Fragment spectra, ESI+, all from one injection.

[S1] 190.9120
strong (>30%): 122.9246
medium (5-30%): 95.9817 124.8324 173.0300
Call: Reads as inorganic or metal-containing ion. Retention time: 9.9 min.

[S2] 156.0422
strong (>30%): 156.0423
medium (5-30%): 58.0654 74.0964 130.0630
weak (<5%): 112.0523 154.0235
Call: C3H11NO4P+; most likely C3H10NO4P as [M+H]+. No structure assigned. Retention time: 10.0 min.

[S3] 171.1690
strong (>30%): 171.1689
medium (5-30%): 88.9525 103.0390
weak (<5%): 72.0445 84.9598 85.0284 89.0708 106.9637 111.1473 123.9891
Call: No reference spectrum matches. No confident formula. Neutral losses: C2H4O2 to 111.1473. Retention time: 10.0 min.

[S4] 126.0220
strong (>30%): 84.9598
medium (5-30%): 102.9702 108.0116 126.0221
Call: Taurine, NCCS(=O)(=O)O; C2H7NO3S, [M+H]+. No standard was run. Some main peaks are unassigned, so the spectrum may be mixed. Retention time: 10.0 min.

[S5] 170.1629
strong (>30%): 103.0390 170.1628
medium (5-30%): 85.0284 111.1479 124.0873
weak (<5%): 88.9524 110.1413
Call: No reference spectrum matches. No confident formula. Retention time: 10.0 min.

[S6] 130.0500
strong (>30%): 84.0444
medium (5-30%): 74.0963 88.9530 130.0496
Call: C5H8NO3+; most likely C5H7NO3 as [M+H]+. No structure assigned. Retention time: 10.0 min.
Candidates for C5H7NO3 [M+H]+, with the chance of each: Pyroglutamic acid, O=C1CCC(C(=O)O)N1, p=0.27; other, p=0.73
Peak formulas, by exact mass: 84.0444 = C4H6NO+; 130.0496 = C5H8NO3+ precursor

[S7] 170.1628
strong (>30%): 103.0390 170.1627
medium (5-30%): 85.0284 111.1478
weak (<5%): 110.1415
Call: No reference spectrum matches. No confident formula. Retention time: 10.2 min.

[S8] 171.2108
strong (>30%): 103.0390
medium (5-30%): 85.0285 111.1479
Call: Best ion formula, uncertain: C12H27+. Retention time: 10.2 min.

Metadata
Mass spectrometer: Q Exactive HF
Preparation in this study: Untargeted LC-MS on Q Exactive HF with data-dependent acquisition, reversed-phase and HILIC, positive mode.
Sample: run type: pooled QC; method: HILIC, positive mode, DDA
Project: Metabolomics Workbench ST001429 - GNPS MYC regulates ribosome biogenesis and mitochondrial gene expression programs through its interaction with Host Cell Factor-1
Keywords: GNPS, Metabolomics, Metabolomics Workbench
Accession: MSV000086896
